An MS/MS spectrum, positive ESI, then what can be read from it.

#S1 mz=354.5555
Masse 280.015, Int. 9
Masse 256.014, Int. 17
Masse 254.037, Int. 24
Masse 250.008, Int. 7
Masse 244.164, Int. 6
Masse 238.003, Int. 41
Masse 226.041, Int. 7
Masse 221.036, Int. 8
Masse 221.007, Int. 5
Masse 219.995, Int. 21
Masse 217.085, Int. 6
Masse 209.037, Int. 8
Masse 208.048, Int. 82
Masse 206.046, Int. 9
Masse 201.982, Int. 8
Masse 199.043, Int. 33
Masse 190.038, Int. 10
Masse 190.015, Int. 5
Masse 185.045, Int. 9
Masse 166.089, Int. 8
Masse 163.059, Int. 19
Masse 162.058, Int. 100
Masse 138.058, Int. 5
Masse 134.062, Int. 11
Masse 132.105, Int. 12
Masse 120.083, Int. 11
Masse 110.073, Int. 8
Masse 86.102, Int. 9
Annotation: Unknown. RT = 0.8 min

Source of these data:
Organism or sample type: Mus musculus
Acquired on: impact
Preparation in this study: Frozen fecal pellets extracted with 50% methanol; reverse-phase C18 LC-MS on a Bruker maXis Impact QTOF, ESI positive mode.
Latitude and longitude as deposited: 32.84 N, 117.26 W
Infection phase: post
Time: day 7 post-infection
Method: LC-MS C18 positive ESI, maXis Impact
Material: feces
Treatment: uninfected control
Health: healthy
Extract: 50% methanol
Keywords: Chagas, fecal, Trypanosoma cruzi
MassIVE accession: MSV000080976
